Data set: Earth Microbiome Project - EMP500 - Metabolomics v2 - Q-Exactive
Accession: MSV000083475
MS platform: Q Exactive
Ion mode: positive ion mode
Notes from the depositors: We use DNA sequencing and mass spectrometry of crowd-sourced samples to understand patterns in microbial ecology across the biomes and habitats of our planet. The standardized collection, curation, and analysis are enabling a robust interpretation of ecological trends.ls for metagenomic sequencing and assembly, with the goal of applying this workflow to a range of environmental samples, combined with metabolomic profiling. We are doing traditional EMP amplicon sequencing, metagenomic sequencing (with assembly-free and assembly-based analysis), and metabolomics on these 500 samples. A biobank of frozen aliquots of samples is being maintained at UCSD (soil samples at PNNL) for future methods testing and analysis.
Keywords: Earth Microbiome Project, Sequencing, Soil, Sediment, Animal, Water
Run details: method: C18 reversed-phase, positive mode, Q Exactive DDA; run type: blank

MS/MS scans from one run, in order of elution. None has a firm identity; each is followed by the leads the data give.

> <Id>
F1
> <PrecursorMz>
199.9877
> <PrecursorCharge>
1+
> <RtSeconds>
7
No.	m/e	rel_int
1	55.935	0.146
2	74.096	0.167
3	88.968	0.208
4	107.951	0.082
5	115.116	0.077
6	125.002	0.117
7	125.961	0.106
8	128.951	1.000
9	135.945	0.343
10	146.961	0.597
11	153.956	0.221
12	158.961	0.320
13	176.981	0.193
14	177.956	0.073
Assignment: Likely inorganic or metal-containing ion.

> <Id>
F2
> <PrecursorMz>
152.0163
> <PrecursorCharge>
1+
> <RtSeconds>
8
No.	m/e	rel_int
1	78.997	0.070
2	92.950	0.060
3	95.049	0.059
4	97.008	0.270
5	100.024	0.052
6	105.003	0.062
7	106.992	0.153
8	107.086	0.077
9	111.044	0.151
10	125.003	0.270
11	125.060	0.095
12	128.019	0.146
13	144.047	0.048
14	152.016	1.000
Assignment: No annotation.

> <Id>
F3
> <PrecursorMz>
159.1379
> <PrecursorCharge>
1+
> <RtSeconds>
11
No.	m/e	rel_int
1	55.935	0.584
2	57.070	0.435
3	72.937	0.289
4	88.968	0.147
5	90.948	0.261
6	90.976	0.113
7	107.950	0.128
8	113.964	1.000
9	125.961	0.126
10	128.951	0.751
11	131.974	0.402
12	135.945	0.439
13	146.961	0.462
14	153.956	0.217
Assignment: Likely inorganic or metal-containing ion.

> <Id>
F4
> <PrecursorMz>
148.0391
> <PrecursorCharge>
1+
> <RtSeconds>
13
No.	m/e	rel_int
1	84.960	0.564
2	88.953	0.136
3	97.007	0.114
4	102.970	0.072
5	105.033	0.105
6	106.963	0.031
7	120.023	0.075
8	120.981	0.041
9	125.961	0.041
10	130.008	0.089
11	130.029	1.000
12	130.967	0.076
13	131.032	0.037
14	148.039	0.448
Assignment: Tentative composition C8H6NO2+. The call may need more than this one scan.
Assigned peaks: 148.039: precursor; 105.033: C7H5O+ loss of HNCO
Ranked candidates for C8H5NO2 [M+H]+: Phthalimide, O=C1N=C(O)c2ccccc21, p=0.35; something else, p=0.65

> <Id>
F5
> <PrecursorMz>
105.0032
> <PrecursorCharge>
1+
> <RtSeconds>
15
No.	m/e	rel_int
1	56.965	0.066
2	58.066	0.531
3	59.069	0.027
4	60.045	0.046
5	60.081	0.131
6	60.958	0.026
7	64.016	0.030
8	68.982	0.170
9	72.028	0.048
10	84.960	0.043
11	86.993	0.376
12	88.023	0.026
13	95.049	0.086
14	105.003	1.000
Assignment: Neutral losses: H2O to 86.993, 2 H2O to 68.982.

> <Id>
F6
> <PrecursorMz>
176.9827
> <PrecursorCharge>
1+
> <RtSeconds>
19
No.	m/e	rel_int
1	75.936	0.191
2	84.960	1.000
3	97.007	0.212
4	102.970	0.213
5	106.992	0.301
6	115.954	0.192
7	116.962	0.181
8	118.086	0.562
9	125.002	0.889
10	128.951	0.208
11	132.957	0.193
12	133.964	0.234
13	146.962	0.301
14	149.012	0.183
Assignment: Likely inorganic or metal-containing ion.

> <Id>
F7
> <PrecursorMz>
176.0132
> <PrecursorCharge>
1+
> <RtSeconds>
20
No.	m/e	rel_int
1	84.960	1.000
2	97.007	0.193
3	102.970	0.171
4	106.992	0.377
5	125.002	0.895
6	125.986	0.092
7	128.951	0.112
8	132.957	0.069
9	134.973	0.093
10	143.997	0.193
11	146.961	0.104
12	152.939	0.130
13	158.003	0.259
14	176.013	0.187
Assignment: Reads as calcium adduct ion (CaC6H6N3O+).

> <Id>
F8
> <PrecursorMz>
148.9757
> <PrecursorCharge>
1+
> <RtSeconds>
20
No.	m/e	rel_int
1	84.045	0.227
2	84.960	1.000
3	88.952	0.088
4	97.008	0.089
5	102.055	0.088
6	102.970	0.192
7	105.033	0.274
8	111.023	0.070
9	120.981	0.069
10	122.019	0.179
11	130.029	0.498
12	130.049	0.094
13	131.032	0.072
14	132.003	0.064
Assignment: Neutral losses: CH2O2 to 102.970, CH2O2 + H2O to 84.960.

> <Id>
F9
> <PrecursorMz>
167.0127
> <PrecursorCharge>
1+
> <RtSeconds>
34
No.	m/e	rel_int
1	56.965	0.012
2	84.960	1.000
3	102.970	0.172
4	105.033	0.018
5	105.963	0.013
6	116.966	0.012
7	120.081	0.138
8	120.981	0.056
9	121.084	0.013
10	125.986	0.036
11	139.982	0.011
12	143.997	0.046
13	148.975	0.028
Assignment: Reads as calcium adduct ion (CaC5H7N2O2+).

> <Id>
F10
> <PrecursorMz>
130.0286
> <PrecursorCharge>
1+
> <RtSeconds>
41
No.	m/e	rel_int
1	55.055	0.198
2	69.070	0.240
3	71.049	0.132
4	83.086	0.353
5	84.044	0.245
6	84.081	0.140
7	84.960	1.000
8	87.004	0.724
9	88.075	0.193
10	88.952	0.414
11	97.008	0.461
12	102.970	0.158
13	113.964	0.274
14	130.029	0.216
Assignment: No confident match or formula.

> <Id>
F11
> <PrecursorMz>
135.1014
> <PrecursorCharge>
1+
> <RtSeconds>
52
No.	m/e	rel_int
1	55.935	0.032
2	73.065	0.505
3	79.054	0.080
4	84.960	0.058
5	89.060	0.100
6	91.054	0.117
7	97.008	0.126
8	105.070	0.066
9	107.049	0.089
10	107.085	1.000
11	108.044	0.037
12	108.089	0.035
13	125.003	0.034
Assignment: Tentative composition C6H15O3+. Another ion of the same compound would help confirm this.

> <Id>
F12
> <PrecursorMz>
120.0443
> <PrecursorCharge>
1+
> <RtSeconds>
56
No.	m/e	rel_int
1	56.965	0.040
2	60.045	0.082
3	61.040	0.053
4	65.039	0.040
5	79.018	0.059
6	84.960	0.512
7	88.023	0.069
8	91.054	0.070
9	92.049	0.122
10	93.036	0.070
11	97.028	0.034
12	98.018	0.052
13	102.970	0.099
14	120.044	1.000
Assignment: Tentative composition C7H6NO+. The call may need more than this one scan.

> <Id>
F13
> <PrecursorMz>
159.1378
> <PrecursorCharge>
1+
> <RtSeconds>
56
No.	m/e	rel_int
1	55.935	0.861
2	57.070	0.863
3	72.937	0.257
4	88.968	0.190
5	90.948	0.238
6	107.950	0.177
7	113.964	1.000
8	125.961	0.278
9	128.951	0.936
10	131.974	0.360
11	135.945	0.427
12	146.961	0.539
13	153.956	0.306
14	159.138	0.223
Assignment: Likely inorganic or metal-containing ion.

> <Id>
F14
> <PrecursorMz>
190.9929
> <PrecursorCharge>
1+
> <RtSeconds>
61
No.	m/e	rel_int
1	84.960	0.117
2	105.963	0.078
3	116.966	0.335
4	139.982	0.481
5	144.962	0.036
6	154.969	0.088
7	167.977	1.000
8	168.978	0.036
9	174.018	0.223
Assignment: Likely inorganic or metal-containing ion.

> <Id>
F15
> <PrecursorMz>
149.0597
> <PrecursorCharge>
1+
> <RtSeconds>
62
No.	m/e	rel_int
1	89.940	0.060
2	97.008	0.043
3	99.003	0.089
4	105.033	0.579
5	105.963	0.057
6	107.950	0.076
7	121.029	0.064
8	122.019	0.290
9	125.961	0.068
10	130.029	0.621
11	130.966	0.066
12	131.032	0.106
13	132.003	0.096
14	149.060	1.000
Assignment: C9H9O2+; most likely C9H8O2 as [M+H]+. No structure assigned.

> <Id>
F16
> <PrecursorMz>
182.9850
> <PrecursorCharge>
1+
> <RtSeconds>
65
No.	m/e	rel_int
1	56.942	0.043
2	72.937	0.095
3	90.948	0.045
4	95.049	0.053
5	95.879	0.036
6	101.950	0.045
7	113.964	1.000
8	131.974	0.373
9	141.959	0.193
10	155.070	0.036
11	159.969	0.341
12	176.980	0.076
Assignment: Likely inorganic or metal-containing ion.

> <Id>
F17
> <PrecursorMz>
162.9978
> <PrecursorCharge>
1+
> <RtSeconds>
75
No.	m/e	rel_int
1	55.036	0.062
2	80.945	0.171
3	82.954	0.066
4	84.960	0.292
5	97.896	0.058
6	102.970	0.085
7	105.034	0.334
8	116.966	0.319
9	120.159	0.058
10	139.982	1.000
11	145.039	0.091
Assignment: Likely inorganic or metal-containing ion.

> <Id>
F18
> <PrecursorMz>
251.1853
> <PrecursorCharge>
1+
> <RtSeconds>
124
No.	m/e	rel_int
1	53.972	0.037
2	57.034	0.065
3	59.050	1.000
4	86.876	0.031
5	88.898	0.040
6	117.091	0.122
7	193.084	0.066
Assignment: [M+H]+ of C12H26O5; best candidate, uncertain: Tetrapropylene glycol, CC(O)COC(C)COC(C)COC(C)CO.
Assigned peaks: 117.091: C6H13O2+; 59.050: C3H7O+; 57.034: C3H5O+
Ranked candidates for C12H26O5 [M+H]+: Tetrapropylene glycol, CC(O)COC(C)COC(C)COC(C)CO, p=0.52; CC(O)COCC(C)OC(C)COCC(C)O, p=0.07; 1-[2-[2-(2-hydroxypropoxy)propoxy]propoxy]propan-2-ol, CC(O)COCC(C)OCC(C)OCC(C)O, p=0.06; 3-[3-[3-(3-hydroxypropoxy)propoxy]propoxy]propan-1-ol, OCCCOCCCOCCCOCCCO, p=0.04; something else, p=0.31

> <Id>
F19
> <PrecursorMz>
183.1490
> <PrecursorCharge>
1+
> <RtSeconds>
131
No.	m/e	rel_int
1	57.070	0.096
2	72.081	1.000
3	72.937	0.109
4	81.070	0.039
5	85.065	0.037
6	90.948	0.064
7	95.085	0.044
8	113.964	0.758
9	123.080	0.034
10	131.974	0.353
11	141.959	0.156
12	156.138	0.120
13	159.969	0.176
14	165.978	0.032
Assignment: C10H19N2O+; most likely C10H18N2O as [M+H]+. No structure assigned. Much of the strong signal is not assigned to this ion.

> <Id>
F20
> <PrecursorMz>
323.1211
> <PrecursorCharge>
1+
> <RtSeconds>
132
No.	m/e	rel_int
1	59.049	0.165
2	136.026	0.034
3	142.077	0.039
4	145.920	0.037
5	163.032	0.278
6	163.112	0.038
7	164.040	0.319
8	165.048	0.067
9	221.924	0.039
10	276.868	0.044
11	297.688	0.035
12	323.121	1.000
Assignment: C19H19N2OS+; most likely C19H18N2OS as [M+H]+. No structure assigned.
Assigned peaks: 323.121: precursor; 165.048: C8H9N2S+; 164.040: C8H8N2S+•; 163.112: C11H15O+; 163.032: C8H7N2S+; 142.077: C11H10+•; 59.049: C3H7O+
Ranked candidates for C19H18N2OS [M+H]+: c1ccc2c(c1)CCC21CN(c2ccnc3ccsc23)CCO1, p=0.28; Cn1c(SCC(=O)c2ccc3c(c2)CCC3)nc2ccccc21, p=0.07; something else, p=0.65

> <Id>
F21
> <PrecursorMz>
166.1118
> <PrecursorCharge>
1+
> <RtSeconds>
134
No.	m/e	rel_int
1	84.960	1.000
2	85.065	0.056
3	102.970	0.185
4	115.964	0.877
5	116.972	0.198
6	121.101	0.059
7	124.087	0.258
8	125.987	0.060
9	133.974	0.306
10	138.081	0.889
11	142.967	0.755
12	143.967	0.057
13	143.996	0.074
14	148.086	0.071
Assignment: Neutral losses: C2H4 to 138.081.

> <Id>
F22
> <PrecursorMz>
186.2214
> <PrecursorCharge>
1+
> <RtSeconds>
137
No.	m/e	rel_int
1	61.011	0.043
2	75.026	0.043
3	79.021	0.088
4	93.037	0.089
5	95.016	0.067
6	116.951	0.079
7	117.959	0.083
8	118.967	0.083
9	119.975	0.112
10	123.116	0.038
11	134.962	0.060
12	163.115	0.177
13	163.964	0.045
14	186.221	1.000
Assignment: Tentative composition C12H28N+. The call may need more than this one scan.

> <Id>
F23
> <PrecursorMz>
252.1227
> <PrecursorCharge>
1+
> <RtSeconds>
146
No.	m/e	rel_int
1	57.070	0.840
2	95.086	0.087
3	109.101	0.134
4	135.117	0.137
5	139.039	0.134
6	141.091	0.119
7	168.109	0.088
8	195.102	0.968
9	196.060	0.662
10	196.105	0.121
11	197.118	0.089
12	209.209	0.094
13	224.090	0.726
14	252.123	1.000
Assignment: C13H18NO4+; most likely C13H17NO4 as [M+H]+. No structure assigned.
Assigned peaks: 252.123: precursor; 197.118: C11H17O3+ loss of C2HNO; 196.060: C9H10NO4+ loss of C4H8; 195.102: C11H15O3+ loss of C2H3NO; 141.091: C8H13O2+; 139.039: C7H7O3+; 135.117: C10H15+; 109.101: C8H13+; 95.086: C7H11+; 57.070: C4H9+
Ranked candidates for C13H17NO4 [M+H]+: CCOC(=O)c1cc(C(=O)OCC)c(C)nc1C, p=0.16; butyl 4-(methylcarbamoyloxy)benzoate, CCCCOC(=O)c1ccc(OC(=O)NC)cc1, p=0.10; something else, p=0.74

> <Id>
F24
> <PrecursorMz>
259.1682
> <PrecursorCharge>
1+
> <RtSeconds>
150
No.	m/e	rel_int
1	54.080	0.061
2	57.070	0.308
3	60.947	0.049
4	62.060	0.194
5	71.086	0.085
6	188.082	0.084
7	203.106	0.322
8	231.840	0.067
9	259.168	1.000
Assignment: Neutral losses: C4H8 to 203.106.

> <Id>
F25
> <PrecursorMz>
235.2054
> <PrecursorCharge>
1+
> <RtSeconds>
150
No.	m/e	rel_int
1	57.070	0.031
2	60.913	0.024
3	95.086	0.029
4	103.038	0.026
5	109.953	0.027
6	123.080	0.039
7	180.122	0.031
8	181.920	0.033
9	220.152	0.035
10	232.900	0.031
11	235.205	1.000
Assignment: Tentative composition C16H27O+.

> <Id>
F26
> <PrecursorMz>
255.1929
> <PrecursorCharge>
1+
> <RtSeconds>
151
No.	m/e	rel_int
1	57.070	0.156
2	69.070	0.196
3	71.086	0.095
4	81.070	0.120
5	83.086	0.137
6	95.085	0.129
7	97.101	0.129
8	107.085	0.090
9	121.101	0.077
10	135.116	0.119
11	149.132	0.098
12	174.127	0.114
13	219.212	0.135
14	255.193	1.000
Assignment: Unassigned.

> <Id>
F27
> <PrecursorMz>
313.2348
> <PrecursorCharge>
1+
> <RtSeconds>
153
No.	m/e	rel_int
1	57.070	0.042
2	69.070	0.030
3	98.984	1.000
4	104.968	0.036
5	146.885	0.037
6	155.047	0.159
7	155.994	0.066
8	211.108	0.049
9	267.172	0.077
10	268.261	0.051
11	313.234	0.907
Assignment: The ion is C16H34NaO4+. Another ion of the same compound would help confirm this.

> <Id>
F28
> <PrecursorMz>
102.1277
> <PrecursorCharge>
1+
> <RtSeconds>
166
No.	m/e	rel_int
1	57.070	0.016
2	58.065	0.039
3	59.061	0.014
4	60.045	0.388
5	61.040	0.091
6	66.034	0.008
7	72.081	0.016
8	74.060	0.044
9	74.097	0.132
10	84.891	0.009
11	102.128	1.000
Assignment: The ion is C6H16N+.

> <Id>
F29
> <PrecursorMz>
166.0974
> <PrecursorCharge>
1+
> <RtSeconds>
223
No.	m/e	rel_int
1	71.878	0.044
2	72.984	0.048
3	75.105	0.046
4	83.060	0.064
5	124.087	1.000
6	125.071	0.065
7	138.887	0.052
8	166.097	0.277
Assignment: C8H12N3O+; most likely C8H11N3O as [M+H]+. No structure assigned.
Assigned peaks: 166.097: precursor; 125.071: C6H9N2O+ loss of C2H3N; 124.087: C6H10N3+ loss of C2H2O; 83.060: C4H7N2+ loss of C4H5NO
